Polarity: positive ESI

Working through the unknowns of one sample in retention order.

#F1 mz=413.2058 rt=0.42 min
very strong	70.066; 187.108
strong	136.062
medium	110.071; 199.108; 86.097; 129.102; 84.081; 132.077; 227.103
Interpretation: Fragments with one fitting formula: 136.062 C5H6N5+, 129.102 C6H13N2O+, 110.071 C5H8N3+, 86.097 C5H12N+, 84.081 C5H10N+, 70.066 C4H8N+. No confident formula. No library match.

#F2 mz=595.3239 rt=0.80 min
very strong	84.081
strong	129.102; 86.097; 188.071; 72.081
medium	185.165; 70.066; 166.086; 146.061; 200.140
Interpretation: Fragments with one fitting formula: 129.102 C6H13N2O+, 86.097 C5H12N+, 84.081 C5H10N+, 72.081 C4H10N+, 70.066 C4H8N+. No confident formula. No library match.

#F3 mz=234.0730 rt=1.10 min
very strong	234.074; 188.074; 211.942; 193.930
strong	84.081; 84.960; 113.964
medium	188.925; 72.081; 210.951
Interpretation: Ion formula probably C10H13NNaO4+. This ion alone may not settle the call. Some main peaks are unassigned, so the spectrum may be mixed.

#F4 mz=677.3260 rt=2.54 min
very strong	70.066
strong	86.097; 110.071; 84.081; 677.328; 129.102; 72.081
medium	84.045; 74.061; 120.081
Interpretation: Ion formula probably C28H46N8NaO10+. This ion alone may not settle the call.
Peaks:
70.066 C4H8N+
72.081 C4H10N+
74.061 C3H8NO+
84.045 C4H6NO+
84.081 C5H10N+
86.097 C5H12N+
110.071 C5H8N3+
120.081 C8H10N+
129.102 C6H13N2O+
677.328 C28H46N8NaO10+ (precursor)

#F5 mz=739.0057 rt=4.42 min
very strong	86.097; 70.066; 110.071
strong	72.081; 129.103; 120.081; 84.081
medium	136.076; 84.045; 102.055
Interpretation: Fragments with one fitting formula: 136.076 C8H10NO+, 129.103 C6H13N2O+, 120.081 C8H10N+, 110.071 C5H8N3+, 102.055 C4H8NO2+, 86.097 C5H12N+, 84.081 C5H10N+, 84.045 C4H6NO+, 72.081 C4H10N+, 70.066 C4H8N+. No confident formula. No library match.

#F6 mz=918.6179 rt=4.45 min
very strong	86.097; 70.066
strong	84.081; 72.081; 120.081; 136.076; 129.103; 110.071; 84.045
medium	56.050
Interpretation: Fragments with one fitting formula: 136.076 C8H10NO+, 129.103 C6H13N2O+, 120.081 C8H10N+, 110.071 C5H8N3+, 86.097 C5H12N+, 84.081 C5H10N+, 84.045 C4H6NO+, 72.081 C4H10N+, 70.066 C4H8N+, 56.050 C3H6N+. No confident formula. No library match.

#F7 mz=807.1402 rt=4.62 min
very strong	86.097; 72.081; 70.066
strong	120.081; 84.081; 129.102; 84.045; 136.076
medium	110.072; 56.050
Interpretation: Fragments with one fitting formula: 136.076 C8H10NO+, 129.102 C6H13N2O+, 120.081 C8H10N+, 110.072 C5H8N3+, 86.097 C5H12N+, 84.081 C5H10N+, 84.045 C4H6NO+, 72.081 C4H10N+, 70.066 C4H8N+, 56.050 C3H6N+. No confident formula. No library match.

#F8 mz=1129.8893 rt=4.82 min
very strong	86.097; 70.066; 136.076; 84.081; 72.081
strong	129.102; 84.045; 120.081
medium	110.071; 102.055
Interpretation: Fragments with one fitting formula: 136.076 C8H10NO+, 129.102 C6H13N2O+, 120.081 C8H10N+, 110.071 C5H8N3+, 102.055 C4H8NO2+, 86.097 C5H12N+, 84.081 C5H10N+, 84.045 C4H6NO+, 72.081 C4H10N+, 70.066 C4H8N+. No confident formula. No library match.

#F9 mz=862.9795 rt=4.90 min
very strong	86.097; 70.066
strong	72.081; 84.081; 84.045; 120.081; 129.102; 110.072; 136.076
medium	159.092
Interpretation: Fragments with one fitting formula: 159.092 C10H11N2+, 136.076 C8H10NO+, 129.102 C6H13N2O+, 120.081 C8H10N+, 110.072 C5H8N3+, 86.097 C5H12N+, 84.081 C5H10N+, 84.045 C4H6NO+, 72.081 C4H10N+, 70.066 C4H8N+. No confident formula. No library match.

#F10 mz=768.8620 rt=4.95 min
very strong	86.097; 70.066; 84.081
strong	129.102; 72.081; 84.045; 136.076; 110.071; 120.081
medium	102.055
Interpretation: Fragments with one fitting formula: 136.076 C8H10NO+, 129.102 C6H13N2O+, 120.081 C8H10N+, 110.071 C5H8N3+, 102.055 C4H8NO2+, 86.097 C5H12N+, 84.081 C5H10N+, 84.045 C4H6NO+, 72.081 C4H10N+, 70.066 C4H8N+. No confident formula. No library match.

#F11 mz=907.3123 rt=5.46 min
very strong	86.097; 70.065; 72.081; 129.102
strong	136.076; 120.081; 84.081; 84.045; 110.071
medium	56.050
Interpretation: Fragments with one fitting formula: 136.076 C8H10NO+, 129.102 C6H13N2O+, 120.081 C8H10N+, 110.071 C5H8N3+, 86.097 C5H12N+, 84.081 C5H10N+, 84.045 C4H6NO+, 72.081 C4H10N+, 70.065 C4H8N+, 56.050 C3H6N+. No confident formula. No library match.
